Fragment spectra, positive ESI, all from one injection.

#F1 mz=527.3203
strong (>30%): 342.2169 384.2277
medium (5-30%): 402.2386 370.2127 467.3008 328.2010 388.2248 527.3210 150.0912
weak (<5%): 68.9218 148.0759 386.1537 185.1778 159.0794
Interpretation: Neutral losses: C2H4O2 to 467.3008. Fragments with one fitting formula: 150.0912 C9H12NO+. Candidate ion formulas, none certain: C29H43N4O5+ (94% of fragment height). Observed at 5.2 min.

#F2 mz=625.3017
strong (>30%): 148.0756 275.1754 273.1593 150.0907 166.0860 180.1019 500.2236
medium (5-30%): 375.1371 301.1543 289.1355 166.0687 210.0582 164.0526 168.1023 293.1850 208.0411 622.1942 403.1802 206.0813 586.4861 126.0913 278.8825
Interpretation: Ion C33H45N4O6S+, likely [M+H]+ of C33H44N4O6S; structure open. Likely class: Tetrapyrroles and derivatives. Estimated probability 0.72. Observed at 5.0 min.
Peak assignments: 126.0913 C7H12NO+ | 148.0756 C9H10NO+ | 150.0907 C9H12NO+ | 164.0526 C9H10NS+ | 166.0687 C9H12NS+ | 166.0860 C9H12NO2+ | 168.1023 C9H14NO2+ | 180.1019 C10H14NO2+ | 206.0813 C11H12NO3+ | 210.0582 C10H12NO2S+ | 273.1593 C16H21N2O2+ | 275.1754 C16H23N2O2+ | 293.1850 C16H25N2O3+ | 375.1371 C19H23N2O4S+ | 403.1802 C20H27N4O3S+ | 500.2236 C31H34NO3S+

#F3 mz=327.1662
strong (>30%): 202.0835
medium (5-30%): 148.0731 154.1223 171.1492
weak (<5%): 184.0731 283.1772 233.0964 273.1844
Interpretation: Tentative composition C17H24N2NaO3+. Estimated probability 0.69. Observed at 4.2 min.
Peak assignments: 148.0731 C7H11NNaO+ | 154.1223 C9H16NO+ | 171.1492 C9H19N2O+ | 184.0731 C10H11NNaO+ | 202.0835 C10H13NNaO2+

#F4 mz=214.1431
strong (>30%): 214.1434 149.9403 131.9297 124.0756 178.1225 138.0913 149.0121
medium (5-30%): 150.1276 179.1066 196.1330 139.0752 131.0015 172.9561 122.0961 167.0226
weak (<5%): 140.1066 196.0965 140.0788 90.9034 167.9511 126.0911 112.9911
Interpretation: Tentative composition C11H20NO3+. Observed at 3.2 min.

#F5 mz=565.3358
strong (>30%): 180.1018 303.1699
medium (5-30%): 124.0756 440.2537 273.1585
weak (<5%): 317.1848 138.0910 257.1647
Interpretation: Fragments with one fitting formula: 124.0756 C7H10NO+. Candidate ion formulas, none certain: C32H45N4O5+ (100% of fragment height). Observed at 5.1 min.

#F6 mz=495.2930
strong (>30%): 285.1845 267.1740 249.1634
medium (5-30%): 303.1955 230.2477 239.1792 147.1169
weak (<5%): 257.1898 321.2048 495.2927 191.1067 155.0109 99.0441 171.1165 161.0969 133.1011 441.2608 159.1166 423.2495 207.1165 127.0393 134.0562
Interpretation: Ion C27H43O8+, likely [M+H]+ of C27H42O8; structure open. Likely class: Steroids and steroid derivatives. Estimated probability 0.88. Observed at 5.3 min.
Peak assignments: 147.1169 C11H15+ | 239.1792 C18H23+ | 249.1634 C19H21+ | 267.1740 C19H23O+ | 285.1845 C19H25O2+ | 303.1955 C19H27O3+ | 495.2927 C27H43O8+ precursor

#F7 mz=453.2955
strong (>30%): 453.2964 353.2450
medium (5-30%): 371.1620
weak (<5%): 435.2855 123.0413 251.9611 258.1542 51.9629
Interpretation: Tentative composition C27H42NaO4+. Another ion of the same compound would help confirm this. Estimated probability 0.54. Observed at 7.7 min.
Peak assignments: 353.2450 C22H34NaO2+ | 435.2855 C27H40NaO3+ | 453.2964 C27H42NaO4+ precursor

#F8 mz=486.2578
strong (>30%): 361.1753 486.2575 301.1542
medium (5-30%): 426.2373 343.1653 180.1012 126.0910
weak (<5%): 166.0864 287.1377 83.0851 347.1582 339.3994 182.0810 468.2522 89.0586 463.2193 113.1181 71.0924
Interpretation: Tentative composition C26H36N3O6+. Estimated probability 0.50. Observed at 4.2 min.
Peak assignments: 126.0910 C7H12NO+ | 166.0864 C9H12NO2+ | 180.1012 C10H14NO2+ | 301.1542 C17H21N2O3+ | 343.1653 C19H23N2O4+ | 361.1753 C19H25N2O5+ | 426.2373 C24H32N3O4+ | 486.2575 C26H36N3O6+ precursor

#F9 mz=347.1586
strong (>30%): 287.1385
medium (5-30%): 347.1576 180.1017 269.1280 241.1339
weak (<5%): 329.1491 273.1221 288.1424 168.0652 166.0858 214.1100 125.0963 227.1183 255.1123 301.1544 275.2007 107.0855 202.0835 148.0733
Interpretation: Tentative composition C18H23N2O5+. A better scan would help confirm this. Estimated probability 0.88. Observed at 4.2 min.
Peak assignments: 180.1017 C10H14NO2+ | 241.1339 C15H17N2O+ | 269.1280 C16H17N2O2+ | 287.1385 C16H19N2O3+ | 347.1576 C18H23N2O5+ precursor

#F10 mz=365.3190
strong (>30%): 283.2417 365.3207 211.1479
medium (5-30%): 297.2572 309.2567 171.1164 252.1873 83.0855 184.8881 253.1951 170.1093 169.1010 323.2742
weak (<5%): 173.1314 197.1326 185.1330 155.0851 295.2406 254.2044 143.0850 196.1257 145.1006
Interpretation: Tentative composition C27H41+. May be an in-source fragment. Estimated probability 0.75. Observed at 7.9 min.
Peak assignments: 83.0855 C6H11+ | 169.1010 C13H13+ | 171.1164 C13H15+ | 211.1479 C16H19+ | 252.1873 C19H24+• | 253.1951 C19H25+ | 283.2417 C21H31+ | 297.2572 C22H33+ | 309.2567 C23H33+ | 323.2742 C24H35+ | 365.3207 C27H41+ precursor

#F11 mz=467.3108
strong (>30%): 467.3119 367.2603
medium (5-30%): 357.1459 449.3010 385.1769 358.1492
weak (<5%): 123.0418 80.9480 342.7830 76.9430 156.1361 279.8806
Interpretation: Candidate ion formulas, none certain: C23H48O7P+ (42% of fragment height); C25H43N2O6+ (42% of fragment height). The first would be C23H47O7P as [M+H]+. Under C23H48O7P+: peaks explained: 449.3010 C23H46O6P+, 367.2603 C18H40O5P+. Observed at 8.0 min.

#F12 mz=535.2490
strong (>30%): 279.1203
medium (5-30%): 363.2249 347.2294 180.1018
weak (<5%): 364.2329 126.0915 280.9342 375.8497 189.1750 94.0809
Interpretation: Not annotated. Observed at 4.6 min.

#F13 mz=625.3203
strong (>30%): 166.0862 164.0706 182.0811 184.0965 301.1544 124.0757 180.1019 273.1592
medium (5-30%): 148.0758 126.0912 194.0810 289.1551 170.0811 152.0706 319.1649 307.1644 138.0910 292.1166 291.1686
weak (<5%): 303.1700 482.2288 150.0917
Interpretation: Ion C33H45N4O8+, likely [M+H]+ of C33H44N4O8; structure open. Estimated probability 0.74. Observed at 4.4 min.
Peak assignments: 124.0757 C7H10NO+ | 126.0912 C7H12NO+ | 138.0910 C8H12NO+ | 148.0758 C9H10NO+ | 150.0917 C9H12NO+ | 152.0706 C8H10NO2+ | 164.0706 C9H10NO2+ | 166.0862 C9H12NO2+ | 170.0811 C8H12NO3+ | 180.1019 C10H14NO2+ | 182.0811 C9H12NO3+ | 184.0965 C9H14NO3+ | 194.0810 C10H12NO3+ | 273.1592 C16H21N2O2+ | 289.1551 C16H21N2O3+ | 301.1544 C17H21N2O3+ | 303.1700 C17H23N2O3+ | 307.1644 C16H23N2O4+ | 319.1649 C17H23N2O4+ | 482.2288 C26H32N3O6+

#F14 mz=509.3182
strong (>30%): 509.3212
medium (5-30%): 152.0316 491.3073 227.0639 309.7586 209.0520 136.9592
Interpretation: Ion C25H46N2NaO7+, likely [M+Na]+ of C25H46N2O7; structure open. A better scan would help confirm this. Estimated probability 0.86. Observed at 6.3 min.
Peak assignments: 152.0316 C5H7NNaO3+ | 227.0639 C7H12N2NaO5+ | 491.3073 C25H44N2NaO6+ | 509.3212 C25H46N2NaO7+ precursor

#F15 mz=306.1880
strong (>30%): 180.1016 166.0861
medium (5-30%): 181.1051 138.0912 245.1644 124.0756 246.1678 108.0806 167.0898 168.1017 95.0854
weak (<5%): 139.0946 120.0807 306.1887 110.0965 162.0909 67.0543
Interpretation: Tentative composition C17H25N2O3+. The selected precursor is its M+1 isotope peak. Estimated probability 0.78. Observed at 3.9 min.

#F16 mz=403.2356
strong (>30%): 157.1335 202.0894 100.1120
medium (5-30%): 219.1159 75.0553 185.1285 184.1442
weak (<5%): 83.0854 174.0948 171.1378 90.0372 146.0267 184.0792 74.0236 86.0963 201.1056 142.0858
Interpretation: Candidate ion formulas, none certain: C18H35N4O4S+ (100% of fragment height). The first would be C18H34N4O4S as [M+H]+. Under C18H35N4O4S+: assigned ions: 202.0894 C9H16NO2S+, 185.1285 C9H17N2O2+, 184.1442 C9H18N3O+, 157.1335 C8H17N2O+, 100.1120 C6H14N+, 75.0553 C2H7N2O+. Observed at 4.1 min.

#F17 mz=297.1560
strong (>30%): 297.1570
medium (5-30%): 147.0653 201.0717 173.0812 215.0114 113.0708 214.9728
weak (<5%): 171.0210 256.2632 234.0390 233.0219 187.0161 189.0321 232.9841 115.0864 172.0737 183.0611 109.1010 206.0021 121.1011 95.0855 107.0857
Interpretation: Composition C16H22N2NaO2+; not identified further. Another ion of the same compound would help confirm this. Observed at 5.1 min.

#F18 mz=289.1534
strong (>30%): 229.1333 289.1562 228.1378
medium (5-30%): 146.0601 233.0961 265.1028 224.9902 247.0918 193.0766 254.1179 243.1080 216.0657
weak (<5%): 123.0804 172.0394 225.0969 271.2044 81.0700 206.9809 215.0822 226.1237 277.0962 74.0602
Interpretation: Ion C16H21N2O3+, likely [M+H]+ of C16H20N2O3; structure open. Estimated probability 0.84. Observed at 4.3 min.
Peak assignments: 123.0804 C8H11O+ | 146.0601 C9H8NO+ | 172.0394 C10H6NO2+ | 193.0766 C13H9N2+ | 216.0657 C12H10NO3+ | 228.1378 C15H18NO+ | 229.1333 C14H17N2O+ | 254.1179 C16H16NO2+ | 289.1562 C16H21N2O3+ precursor

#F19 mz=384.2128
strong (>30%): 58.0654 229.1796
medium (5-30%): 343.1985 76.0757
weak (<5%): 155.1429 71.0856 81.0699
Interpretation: Tentatively Furethidine, CCOC(=O)C1(c2ccccc2)CCN(CCOCC2CCCO2)CC1 (C21H31NO4, [M+Na]+). Estimated probability 0.53. Observed at 4.9 min.
Candidates for C21H31NO4 [M+Na]+, with the chance of each: Furethidine, CCOC(=O)C1(c2ccccc2)CCN(CCOCC2CCCO2)CC1 (53%) | something else (47%)
Peak assignments: 58.0654 C3H8N+ | 76.0757 C3H10NO+ | 229.1796 C13H25O3+

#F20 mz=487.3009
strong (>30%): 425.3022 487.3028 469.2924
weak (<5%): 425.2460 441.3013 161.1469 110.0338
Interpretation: Tentative composition C27H44NaO6+. Another ion of the same compound would help confirm this. Estimated probability 0.74. Observed at 5.6 min.
Peak assignments: 425.3022 C26H42NaO3+ | 469.2924 C27H42NaO5+ | 487.3028 C27H44NaO6+ precursor

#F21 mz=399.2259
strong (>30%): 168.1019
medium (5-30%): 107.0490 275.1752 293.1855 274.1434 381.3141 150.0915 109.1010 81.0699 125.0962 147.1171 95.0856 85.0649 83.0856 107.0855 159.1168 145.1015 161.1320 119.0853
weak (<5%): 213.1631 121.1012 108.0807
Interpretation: Candidate ion formulas, none certain: C23H31N2O4+ (95% of fragment height). The first would be C23H30N2O4 as [M+H]+. Under C23H31N2O4+: peaks explained: 293.1855 C16H25N2O3+, 275.1752 C16H23N2O2+, 274.1434 C16H20NO3+, 213.1631 C16H21+, 168.1019 C9H14NO2+, 161.1320 C12H17+, 159.1168 C12H15+, 150.0915 C9H12NO+, 147.1171 C11H15+, 145.1015 C11H13+, 125.0962 C8H13O+, 119.0853 C9H11+, 109.1010 C8H13+, 107.0855 C8H11+, 107.0490 C7H7O+, 95.0856 C7H11+, 85.0649 C5H9O+, 83.0856 C6H11+, 81.0699 C6H9+. Observed at 4.8 min.

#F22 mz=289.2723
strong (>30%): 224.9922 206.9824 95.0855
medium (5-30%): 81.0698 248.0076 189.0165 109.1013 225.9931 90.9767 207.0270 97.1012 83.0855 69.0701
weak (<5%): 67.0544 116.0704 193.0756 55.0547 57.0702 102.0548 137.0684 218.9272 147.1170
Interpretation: Tentative composition C17H37O3+. The call may need more than this one scan. Some main peaks are unassigned, so the spectrum may be mixed. Observed at 7.3 min.

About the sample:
Source: Ceratotherium simum
Instrument: Q Exactive
Method: LC-MS/MS, Q Exactive, DDA
Material: feces
Extract: 50% methanol
Project: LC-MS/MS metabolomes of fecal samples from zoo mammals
Keywords: Feces
MassIVE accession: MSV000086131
